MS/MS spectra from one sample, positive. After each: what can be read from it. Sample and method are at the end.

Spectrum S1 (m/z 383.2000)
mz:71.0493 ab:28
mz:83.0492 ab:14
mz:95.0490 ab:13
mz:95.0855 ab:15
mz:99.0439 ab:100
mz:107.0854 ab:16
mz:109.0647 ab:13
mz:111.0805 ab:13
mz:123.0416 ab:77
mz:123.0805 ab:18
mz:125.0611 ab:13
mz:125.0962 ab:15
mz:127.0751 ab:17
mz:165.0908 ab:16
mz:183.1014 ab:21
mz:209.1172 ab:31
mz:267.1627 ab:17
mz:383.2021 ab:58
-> Low-mass fragments fit 107.0854 C8H11+, 95.0855 C7H11+. No formula scored well. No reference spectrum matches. RT 3.4 min.

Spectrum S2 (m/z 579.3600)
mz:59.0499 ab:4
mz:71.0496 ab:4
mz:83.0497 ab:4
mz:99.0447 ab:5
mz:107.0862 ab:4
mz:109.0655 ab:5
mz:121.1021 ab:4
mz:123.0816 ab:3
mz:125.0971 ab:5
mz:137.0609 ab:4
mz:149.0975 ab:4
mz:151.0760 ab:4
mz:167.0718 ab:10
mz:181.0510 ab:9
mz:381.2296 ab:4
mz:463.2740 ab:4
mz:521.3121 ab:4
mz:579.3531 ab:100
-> Low-mass fragments fit 121.1021 C9H13+, 107.0862 C8H11+, 59.0499 C3H7O+. No formula scored well. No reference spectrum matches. RT 3.4 min.

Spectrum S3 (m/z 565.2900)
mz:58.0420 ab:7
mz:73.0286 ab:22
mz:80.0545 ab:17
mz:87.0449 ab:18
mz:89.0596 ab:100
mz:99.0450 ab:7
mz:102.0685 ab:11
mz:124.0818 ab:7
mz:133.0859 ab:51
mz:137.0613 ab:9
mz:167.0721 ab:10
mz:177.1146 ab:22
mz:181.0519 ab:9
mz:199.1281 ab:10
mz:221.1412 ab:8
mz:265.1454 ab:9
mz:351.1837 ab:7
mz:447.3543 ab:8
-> Low-mass fragments fit 99.0450 C5H7O2+, 89.0596 C4H9O2+, 87.0449 C4H7O2+, 73.0286 C3H5O2+. No formula scored well. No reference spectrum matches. RT 3.4 min.

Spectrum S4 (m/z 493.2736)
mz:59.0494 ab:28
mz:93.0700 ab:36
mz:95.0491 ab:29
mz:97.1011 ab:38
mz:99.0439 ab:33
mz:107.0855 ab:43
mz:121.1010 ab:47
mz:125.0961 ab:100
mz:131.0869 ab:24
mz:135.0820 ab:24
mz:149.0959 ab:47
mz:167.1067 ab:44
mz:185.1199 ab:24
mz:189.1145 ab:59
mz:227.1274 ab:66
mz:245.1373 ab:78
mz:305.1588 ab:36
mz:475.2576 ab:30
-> Low-mass fragments fit 121.1010 C9H13+, 107.0855 C8H11+, 97.1011 C7H13+, 93.0700 C7H9+, 59.0494 C3H7O+. Tentative formulas, best first: C22H41N2O10+ (92% of fragment height). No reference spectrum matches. RT 3.4 min.

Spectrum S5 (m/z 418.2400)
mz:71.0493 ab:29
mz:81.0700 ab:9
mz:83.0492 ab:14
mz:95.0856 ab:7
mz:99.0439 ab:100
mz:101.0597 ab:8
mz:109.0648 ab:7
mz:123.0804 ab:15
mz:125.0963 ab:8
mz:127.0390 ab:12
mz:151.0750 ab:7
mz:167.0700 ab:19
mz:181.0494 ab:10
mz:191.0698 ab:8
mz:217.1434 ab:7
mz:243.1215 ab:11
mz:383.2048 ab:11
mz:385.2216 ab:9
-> Likely formula C20H32O8 ([M+NH4]+, ion C20H36NO8+). A better scan would help confirm this. Confidence 0.78. RT 3.5 min.
Peak formulas, by exact mass: 383.2048 C20H31O7+ loss of H2O + NH3 | 243.1215 C12H19O5+ loss of C8H17NO3 | 217.1434 C11H21O4+ | 191.0698 C11H11O3+ | 181.0494 C9H9O4+ | 167.0700 C9H11O3+ | 151.0750 C9H11O2+ | 127.0390 C6H7O3+ | 109.0648 C7H9O+ | 101.0597 C5H9O2+ | 99.0439 C5H7O2+ | 95.0856 C7H11+ | 83.0492 C5H7O+ | 81.0700 C6H9+ | 71.0493 C4H7O+

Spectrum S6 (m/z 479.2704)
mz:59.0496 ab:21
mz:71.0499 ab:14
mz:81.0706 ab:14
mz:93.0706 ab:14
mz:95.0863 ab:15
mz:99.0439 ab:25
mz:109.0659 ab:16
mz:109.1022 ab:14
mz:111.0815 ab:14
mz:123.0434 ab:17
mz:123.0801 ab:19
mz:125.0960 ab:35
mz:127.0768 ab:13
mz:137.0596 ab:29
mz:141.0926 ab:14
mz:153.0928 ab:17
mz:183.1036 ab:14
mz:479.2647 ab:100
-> Low-mass fragments fit 111.0815 C7H11O+, 109.1022 C8H13+, 109.0659 C7H9O+, 95.0863 C7H11+, 93.0706 C7H9+, 81.0706 C6H9+, 59.0496 C3H7O+. No formula scored well. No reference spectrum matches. RT 3.5 min.

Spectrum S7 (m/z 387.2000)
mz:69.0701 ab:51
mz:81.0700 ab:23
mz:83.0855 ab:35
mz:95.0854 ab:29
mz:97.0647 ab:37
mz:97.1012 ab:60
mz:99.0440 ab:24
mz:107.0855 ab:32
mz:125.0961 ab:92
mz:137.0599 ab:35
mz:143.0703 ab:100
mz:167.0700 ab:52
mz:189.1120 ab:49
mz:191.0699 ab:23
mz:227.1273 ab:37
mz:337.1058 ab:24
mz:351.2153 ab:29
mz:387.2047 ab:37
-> Likely formula C19H30O8 ([M+H]+, ion C19H31O8+). A better scan would help confirm this. Confidence 0.73. RT 3.5 min.
Peak formulas, by exact mass: 387.2047 precursor | 227.1273 C12H19O4+ loss of C7H12O4 | 191.0699 C11H11O3+ loss of C8H20O5 | 189.1120 C9H17O4+ loss of C10H14O4 | 167.0700 C9H11O3+ | 143.0703 C7H11O3+ | 137.0599 C8H9O2+ | 107.0855 C8H11+ | 99.0440 C5H7O2+ | 97.1012 C7H13+ | 97.0647 C6H9O+ | 95.0854 C7H11+ | 83.0855 C6H11+ | 81.0700 C6H9+ | 69.0701 C5H9+

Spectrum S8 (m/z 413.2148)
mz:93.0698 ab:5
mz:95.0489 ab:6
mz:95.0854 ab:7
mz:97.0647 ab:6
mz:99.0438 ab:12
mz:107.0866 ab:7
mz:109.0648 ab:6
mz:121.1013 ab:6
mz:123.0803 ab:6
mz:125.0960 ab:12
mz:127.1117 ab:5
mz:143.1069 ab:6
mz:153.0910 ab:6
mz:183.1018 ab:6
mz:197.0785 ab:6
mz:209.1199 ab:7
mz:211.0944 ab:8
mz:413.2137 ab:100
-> Likely formula C19H34O8 ([M+Na]+, ion C19H34NaO8+). A better scan would help confirm this. Confidence 0.77. RT 3.5 min.
Peak formulas, by exact mass: 413.2137 precursor | 197.0785 C8H14NaO4+ | 183.1018 C10H15O3+ | 153.0910 C9H13O2+ | 143.1069 C8H15O2+ | 127.1117 C8H15O+ | 121.1013 C9H13+ | 109.0648 C7H9O+ | 107.0866 C8H11+ | 99.0438 C5H7O2+ | 97.0647 C6H9O+ | 95.0854 C7H11+ | 95.0489 C6H7O+ | 93.0698 C7H9+

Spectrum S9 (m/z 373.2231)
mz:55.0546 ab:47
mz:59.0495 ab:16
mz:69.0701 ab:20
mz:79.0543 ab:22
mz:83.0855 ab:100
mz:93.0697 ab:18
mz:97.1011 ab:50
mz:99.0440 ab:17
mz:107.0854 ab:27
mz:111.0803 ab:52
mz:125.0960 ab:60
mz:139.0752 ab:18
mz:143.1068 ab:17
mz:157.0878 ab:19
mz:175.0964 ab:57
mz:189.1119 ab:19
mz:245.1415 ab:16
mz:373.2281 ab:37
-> Ion formula probably C19H33O7+. A better scan would help confirm this. Confidence 0.85. RT 3.5 min.
Peak formulas, by exact mass: 189.1119 C9H17O4+ loss of C10H16O3 | 175.0964 C8H15O4+ loss of C11H18O3 | 143.1068 C8H15O2+ | 139.0752 C8H11O2+ | 111.0803 C7H11O+ | 107.0854 C8H11+ | 99.0440 C5H7O2+ | 97.1011 C7H13+ | 93.0697 C7H9+ | 83.0855 C6H11+ | 79.0543 C6H7+ | 69.0701 C5H9+ | 59.0495 C3H7O+ | 55.0546 C4H7+

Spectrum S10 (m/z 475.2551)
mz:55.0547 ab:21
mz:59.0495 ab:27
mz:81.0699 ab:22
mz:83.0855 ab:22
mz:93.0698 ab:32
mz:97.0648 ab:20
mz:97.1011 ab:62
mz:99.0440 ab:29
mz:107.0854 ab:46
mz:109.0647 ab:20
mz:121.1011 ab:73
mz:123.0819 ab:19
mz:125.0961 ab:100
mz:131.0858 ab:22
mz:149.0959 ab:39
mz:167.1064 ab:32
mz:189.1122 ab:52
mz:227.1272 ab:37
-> Low-mass fragments fit 131.0858 C10H11+, 121.1011 C9H13+, 107.0854 C8H11+, 97.1011 C7H13+, 93.0698 C7H9+, 83.0855 C6H11+, 81.0699 C6H9+, 59.0495 C3H7O+, 55.0547 C4H7+. Tentative formulas, best first: C23H39O10+ (96% of fragment height). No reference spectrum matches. RT 3.5 min.

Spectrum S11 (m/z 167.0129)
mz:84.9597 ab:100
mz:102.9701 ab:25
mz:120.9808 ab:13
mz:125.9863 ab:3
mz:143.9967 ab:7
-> Reads as inorganic or metal-containing ion. Confidence 0.80. RT 3.5 min.

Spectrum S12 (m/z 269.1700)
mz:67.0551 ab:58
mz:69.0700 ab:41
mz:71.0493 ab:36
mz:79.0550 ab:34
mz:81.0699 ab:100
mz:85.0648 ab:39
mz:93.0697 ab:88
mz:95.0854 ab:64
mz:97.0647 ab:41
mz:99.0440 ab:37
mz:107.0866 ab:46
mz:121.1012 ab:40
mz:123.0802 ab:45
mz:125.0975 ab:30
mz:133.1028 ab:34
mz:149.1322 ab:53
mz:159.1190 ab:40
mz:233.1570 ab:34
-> Low-mass fragments fit 149.1322 C11H17+, 121.1012 C9H13+, 107.0866 C8H11+, 95.0854 C7H11+, 93.0697 C7H9+, 81.0699 C6H9+, 79.0550 C6H7+, 69.0700 C5H9+, 67.0551 C5H7+. No formula scored well. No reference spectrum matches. RT 3.5 min.

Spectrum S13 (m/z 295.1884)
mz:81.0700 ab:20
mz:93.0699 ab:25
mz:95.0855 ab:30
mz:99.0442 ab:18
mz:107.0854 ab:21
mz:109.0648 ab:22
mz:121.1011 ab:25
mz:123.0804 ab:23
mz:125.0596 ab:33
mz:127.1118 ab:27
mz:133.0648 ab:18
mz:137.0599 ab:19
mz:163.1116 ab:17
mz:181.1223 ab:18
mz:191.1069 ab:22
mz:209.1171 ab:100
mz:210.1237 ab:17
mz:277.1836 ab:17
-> Likely formula C17H26O4 ([M+H]+, ion C17H27O4+). Confidence 0.88. RT 3.5 min.
Peak formulas, by exact mass: 209.1171 C12H17O3+ loss of C5H10O | 191.1069 C12H15O2+ loss of C5H12O2 | 181.1223 C11H17O2+ loss of C6H10O2 | 163.1116 C11H15O+ loss of C6H12O3 | 137.0599 C8H9O2+ loss of C9H18O2 | 133.0648 C9H9O+ loss of C8H18O3 | 127.1118 C8H15O+ loss of C9H12O3 | 125.0596 C7H9O2+ loss of C10H18O2 | 121.1011 C9H13+ loss of C8H14O4 | 109.0648 C7H9O+ loss of C10H18O3 | 107.0854 C8H11+ loss of C9H16O4 | 99.0442 C5H7O2+ loss of C12H20O2 | 95.0855 C7H11+ | 93.0699 C7H9+ | 81.0700 C6H9+

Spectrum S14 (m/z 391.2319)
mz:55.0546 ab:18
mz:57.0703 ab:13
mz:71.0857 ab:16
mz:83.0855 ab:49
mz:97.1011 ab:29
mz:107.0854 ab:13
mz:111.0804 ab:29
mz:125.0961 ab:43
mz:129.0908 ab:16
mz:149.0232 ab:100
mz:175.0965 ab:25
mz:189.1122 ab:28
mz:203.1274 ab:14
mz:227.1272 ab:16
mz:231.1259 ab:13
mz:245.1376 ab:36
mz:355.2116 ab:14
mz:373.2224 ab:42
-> Ion formula probably C19H35O8+. RT 3.5 min.
Peak formulas, by exact mass: 373.2224 C19H33O7+ loss of H2O | 355.2116 C19H31O6+ loss of 2 H2O | 245.1376 C12H21O5+ loss of C7H14O3 | 227.1272 C12H19O4+ loss of C7H16O4 | 203.1274 C10H19O4+ loss of C9H16O4 | 189.1122 C9H17O4+ | 175.0965 C8H15O4+ | 149.0232 C8H5O3+ | 129.0908 C7H13O2+ | 111.0804 C7H11O+ | 107.0854 C8H11+ | 97.1011 C7H13+ | 83.0855 C6H11+ | 71.0857 C5H11+ | 57.0703 C4H9+ | 55.0546 C4H7+

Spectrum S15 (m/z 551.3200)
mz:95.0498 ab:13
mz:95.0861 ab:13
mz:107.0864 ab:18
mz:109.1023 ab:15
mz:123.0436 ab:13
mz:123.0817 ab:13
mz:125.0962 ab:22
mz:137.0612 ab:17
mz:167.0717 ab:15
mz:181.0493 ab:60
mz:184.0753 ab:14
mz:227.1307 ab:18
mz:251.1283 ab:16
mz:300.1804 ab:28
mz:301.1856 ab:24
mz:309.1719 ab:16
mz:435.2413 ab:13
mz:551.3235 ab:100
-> Low-mass fragments fit 109.1023 C8H13+, 107.0864 C8H11+, 95.0861 C7H11+. No formula scored well. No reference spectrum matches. RT 3.5 min.

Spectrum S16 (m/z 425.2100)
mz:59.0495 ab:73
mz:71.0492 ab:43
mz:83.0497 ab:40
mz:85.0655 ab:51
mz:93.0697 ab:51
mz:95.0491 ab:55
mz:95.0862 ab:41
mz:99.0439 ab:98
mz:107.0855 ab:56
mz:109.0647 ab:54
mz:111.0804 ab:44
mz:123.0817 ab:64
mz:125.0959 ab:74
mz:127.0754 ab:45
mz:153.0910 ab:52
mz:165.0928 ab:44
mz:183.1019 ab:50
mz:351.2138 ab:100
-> Low-mass fragments fit 107.0855 C8H11+, 95.0862 C7H11+, 93.0697 C7H9+, 59.0495 C3H7O+. Tentative formulas, best first: C21H33N2O5S+ (96% of fragment height). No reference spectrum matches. RT 3.5 min.

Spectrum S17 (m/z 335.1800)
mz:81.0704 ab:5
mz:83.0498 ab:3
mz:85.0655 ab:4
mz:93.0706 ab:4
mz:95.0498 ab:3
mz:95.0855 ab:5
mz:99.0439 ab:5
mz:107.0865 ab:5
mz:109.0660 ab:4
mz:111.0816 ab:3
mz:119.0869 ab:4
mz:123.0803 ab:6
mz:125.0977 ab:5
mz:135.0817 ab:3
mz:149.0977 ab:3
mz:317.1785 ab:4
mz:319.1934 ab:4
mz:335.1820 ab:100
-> Likely formula C17H28O5 ([M+Na]+, ion C17H28NaO5+). A better scan would help confirm this. Confidence 0.74. RT 3.5 min.
Peak formulas, by exact mass: 335.1820 precursor | 119.0869 C9H11+ | 111.0816 C7H11O+ | 109.0660 C7H9O+ | 107.0865 C8H11+ | 99.0439 C5H7O2+ | 95.0855 C7H11+ | 95.0498 C6H7O+ | 93.0706 C7H9+ | 85.0655 C5H9O+ | 83.0498 C5H7O+ | 81.0704 C6H9+

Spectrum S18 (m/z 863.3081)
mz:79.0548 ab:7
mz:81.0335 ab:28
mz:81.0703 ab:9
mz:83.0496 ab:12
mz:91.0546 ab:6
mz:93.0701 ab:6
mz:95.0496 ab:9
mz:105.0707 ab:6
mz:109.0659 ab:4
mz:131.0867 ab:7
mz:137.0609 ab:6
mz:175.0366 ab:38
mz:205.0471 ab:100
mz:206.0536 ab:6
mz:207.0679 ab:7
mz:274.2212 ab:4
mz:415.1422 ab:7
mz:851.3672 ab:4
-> Low-mass fragments fit 105.0707 C8H9+, 93.0701 C7H9+, 91.0546 C7H7+, 81.0703 C6H9+, 79.0548 C6H7+. No formula scored well. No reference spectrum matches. RT 3.5 min.

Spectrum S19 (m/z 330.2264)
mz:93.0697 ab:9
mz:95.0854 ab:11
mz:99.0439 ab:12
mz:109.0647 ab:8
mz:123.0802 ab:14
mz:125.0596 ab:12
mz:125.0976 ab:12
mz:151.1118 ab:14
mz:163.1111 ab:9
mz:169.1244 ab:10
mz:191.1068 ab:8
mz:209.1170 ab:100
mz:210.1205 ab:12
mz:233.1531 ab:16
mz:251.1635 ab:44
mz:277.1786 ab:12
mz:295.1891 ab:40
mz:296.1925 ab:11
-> Likely formula C17H28O5 ([M+NH4]+, ion C17H32NO5+). Confidence 0.81. RT 3.5 min.
Peak formulas, by exact mass: 295.1891 C17H27O4+ loss of H2O + NH3 | 277.1786 C17H25O3+ loss of 2 H2O + NH3 | 251.1635 C15H23O3+ loss of C2H9NO2 | 233.1531 C15H21O2+ loss of C2H11NO3 | 163.1111 C11H15O+ loss of C6H17NO4 | 151.1118 C10H15O+ loss of C7H17NO4 | 125.0596 C7H9O2+ | 109.0647 C7H9O+ | 99.0439 C5H7O2+ | 95.0854 C7H11+ | 93.0697 C7H9+

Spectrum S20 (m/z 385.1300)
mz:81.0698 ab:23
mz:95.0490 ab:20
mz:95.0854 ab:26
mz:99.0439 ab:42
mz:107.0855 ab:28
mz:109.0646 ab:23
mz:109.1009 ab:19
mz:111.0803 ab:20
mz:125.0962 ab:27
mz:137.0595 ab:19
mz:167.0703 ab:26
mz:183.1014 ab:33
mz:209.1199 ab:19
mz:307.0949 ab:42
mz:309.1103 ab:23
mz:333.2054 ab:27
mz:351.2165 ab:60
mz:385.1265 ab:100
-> Low-mass fragments fit 107.0855 C8H11+, 95.0854 C7H11+, 81.0698 C6H9+. No formula scored well. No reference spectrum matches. RT 3.5 min.

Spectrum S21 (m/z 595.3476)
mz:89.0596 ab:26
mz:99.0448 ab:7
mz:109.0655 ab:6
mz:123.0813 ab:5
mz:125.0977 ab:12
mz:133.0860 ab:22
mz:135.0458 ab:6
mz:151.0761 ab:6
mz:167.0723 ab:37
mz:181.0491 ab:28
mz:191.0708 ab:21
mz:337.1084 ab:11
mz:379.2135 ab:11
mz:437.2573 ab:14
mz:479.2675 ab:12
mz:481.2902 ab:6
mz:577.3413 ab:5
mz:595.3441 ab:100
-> Ion formula probably C33H47N4O6+. Another ion of the same compound would help confirm this. Confidence 0.63. RT 3.5 min.
Peak formulas, by exact mass: 595.3441 precursor | 577.3413 C33H45N4O5+ loss of H2O | 481.2902 C30H41O5+ loss of C3H6N4O | 337.1084 C20H17O5+ | 191.0708 C11H11O3+ | 151.0761 C9H11O2+ | 109.0655 C7H9O+ | 99.0448 C5H7O2+

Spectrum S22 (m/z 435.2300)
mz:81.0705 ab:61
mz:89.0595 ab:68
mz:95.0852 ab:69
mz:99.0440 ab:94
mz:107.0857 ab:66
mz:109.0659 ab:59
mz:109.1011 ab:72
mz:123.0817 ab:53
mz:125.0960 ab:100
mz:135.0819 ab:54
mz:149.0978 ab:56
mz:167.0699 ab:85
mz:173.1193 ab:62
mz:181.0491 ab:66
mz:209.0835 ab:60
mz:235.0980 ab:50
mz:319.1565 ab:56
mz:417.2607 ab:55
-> Likely formula C22H36O7 ([M+Na]+, ion C22H36NaO7+). Another ion of the same compound would help confirm this. Confidence 0.80. RT 3.5 min.
Peak formulas, by exact mass: 235.0980 C13H15O4+ | 181.0491 C9H9O4+ | 167.0699 C9H11O3+ | 109.1011 C8H13+ | 109.0659 C7H9O+ | 107.0857 C8H11+ | 99.0440 C5H7O2+ | 95.0852 C7H11+ | 89.0595 C4H9O2+ | 81.0705 C6H9+

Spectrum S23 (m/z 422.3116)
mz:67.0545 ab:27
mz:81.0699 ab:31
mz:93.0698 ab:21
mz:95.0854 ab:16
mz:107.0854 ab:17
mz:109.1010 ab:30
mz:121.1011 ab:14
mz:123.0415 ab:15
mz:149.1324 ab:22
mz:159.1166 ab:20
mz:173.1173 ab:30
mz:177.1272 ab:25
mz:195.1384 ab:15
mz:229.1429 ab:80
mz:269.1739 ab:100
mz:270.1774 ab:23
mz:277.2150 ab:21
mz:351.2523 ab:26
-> Ion formula C21H44NO7+; adduct and structure open. Class: Fatty Acyls. Confidence 0.95. RT 3.5 min.
Peak formulas, by exact mass: 351.2523 C21H35O4+ loss of H9NO3 | 277.2150 C18H29O2+ loss of C3H15NO5 | 229.1429 C12H21O4+ loss of C9H23NO3 | 195.1384 C12H19O2+ | 177.1272 C12H17O+ | 173.1173 C9H17O3+ | 159.1166 C12H15+ | 149.1324 C11H17+ | 121.1011 C9H13+ | 109.1010 C8H13+ | 107.0854 C8H11+ | 95.0854 C7H11+ | 93.0698 C7H9+ | 81.0699 C6H9+ | 67.0545 C5H7+

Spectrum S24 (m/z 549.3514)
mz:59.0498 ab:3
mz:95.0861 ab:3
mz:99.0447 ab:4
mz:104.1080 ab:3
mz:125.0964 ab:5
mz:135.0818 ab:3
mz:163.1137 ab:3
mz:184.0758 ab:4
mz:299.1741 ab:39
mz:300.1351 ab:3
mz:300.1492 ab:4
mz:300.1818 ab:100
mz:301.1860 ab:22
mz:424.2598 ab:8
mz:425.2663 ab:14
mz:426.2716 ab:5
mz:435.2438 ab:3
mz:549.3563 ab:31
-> Tentative formulas, best first: C30H49N2O7+ (97% of fragment height). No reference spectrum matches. RT 3.5 min.

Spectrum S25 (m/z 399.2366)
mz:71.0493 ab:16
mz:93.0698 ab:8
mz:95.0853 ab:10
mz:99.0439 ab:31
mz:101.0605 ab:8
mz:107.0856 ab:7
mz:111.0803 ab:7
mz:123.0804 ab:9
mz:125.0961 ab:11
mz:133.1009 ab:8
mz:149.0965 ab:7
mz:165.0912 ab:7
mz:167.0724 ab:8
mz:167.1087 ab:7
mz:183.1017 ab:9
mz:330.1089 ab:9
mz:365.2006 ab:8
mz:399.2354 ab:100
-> Ion formula probably C21H35O7+. A better scan would help confirm this. Confidence 0.72. RT 3.6 min.
Peak formulas, by exact mass: 399.2354 precursor | 183.1017 C10H15O3+ | 165.0912 C10H13O2+ | 149.0965 C10H13O+ | 133.1009 C10H13+ | 111.0803 C7H11O+ | 107.0856 C8H11+ | 101.0605 C5H9O2+ | 99.0439 C5H7O2+ | 95.0853 C7H11+ | 93.0698 C7H9+ | 71.0493 C4H7O+

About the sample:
Species: Homo sapiens
Mass spectrometer: Q Exactive
Preparation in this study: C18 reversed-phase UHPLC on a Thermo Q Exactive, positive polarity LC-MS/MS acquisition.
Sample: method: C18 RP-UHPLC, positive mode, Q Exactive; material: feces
Study: ONR HumanStudy
